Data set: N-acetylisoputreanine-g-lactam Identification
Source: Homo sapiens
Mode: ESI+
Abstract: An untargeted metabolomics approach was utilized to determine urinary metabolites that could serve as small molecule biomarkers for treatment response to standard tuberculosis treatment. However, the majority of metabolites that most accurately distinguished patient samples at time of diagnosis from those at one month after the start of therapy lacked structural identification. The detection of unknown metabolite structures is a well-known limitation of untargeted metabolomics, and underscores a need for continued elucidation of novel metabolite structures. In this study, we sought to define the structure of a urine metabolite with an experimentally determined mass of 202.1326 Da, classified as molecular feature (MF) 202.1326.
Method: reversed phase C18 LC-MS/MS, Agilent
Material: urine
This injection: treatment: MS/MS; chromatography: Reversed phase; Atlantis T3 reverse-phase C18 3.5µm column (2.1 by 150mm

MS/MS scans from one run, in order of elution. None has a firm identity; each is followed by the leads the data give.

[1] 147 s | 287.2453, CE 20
144.103 (100, C7H14NO2+), 144.205 (3)
Interpretation: Tentatively N1,N12-Diacetylspermine, CC(=O)NCCCNCCCCNCCCNC(C)=O (C14H30N4O2, [M+H]+). Likely class: Carboximidic acids and derivatives. This scan alone may not settle the call.
Structure candidates for C14H30N4O2 [M+H]+, most likely first: N1,N12-Diacetylspermine, CC(=O)NCCCNCCCCNCCCNC(C)=O: 0.67; not listed: 0.33

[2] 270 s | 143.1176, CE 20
98.061 (100, C5H8NO+), 126.093 (61, C7H12NO+), 70.066 (26, C4H8N+), 69.051 (17), 68.049 (15, C4H6N+), 97.085 (7), 143.120 (3), 71.067 (3), 96.082 (2), 84.085 (2), 128.057 (2), 57.045 (1), 82.058 (1), 81.032 (1), 125.073 (1)
Interpretation: Best ion formula, uncertain: C7H15N2O+.
Structure candidates for C7H14N2O [M+H]+, most likely first: 1-(3-aminopropyl)pyrrolidin-2-one, NCCCN1CCCC1=O: 0.13; not listed: 0.87

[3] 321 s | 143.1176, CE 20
71.062 (100, C3H7N2+), 55.054 (28, C4H7+), 84.075 (21), 143.118 (18, C7H15N2O+ (precursor)), 98.060 (15, C5H8NO+), 126.085 (14), 97.043 (12), 77.913 (6), 55.023 (5), 101.106 (5, C5H13N2+), 108.898 (4), 119.115 (3), 131.172 (3), 126.169 (3), 113.994 (3), 87.999 (3), 53.906 (3), 60.015 (3), 138.943 (3), 129.163 (3), 92.934 (3), 101.008 (2), 136.952 (2), 124.961 (2), 88.042 (2), 58.050 (2), 68.881 (2), 74.999 (2)
Interpretation: Best ion formula, uncertain: C7H15N2O+. This scan alone may not settle the call.

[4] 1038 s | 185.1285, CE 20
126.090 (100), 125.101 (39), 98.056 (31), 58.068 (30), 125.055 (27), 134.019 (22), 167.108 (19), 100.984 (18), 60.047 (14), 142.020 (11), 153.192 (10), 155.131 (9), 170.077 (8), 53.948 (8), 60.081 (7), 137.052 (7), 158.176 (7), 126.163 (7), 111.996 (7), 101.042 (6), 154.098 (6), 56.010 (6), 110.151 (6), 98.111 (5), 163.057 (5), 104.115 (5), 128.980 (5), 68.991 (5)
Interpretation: Best ion formula, uncertain: C9H17N2O2+. The call may need more than this one scan. Much of the strong signal is not assigned to this ion.

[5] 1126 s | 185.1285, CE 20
126.092 (100, C7H12NO+ (*CCCN1CCCC1=O)), 98.061 (52, C5H8NO+), 125.108 (8, C7H13N2+), 70.065 (6, C4H8N+ pyrrolinium (proline/pyrrolidine immonium)), 100.076 (6, C5H10NO+), 69.033 (2), 72.044 (1), 143.120 (1)
Interpretation: Likely N-[3-(2-oxopyrrolidin-1-yl)propyl]acetamide, CC(=O)NCCCN1CCCC1=O (C9H16N2O2, [M+H]+). Likely class: Pyrrolidines.
Structure candidates for C9H16N2O2 [M+H]+, most likely first: N-[3-(2-oxopyrrolidin-1-yl)propyl]acetamide, CC(=O)NCCCN1CCCC1=O: 0.78; not listed: 0.22
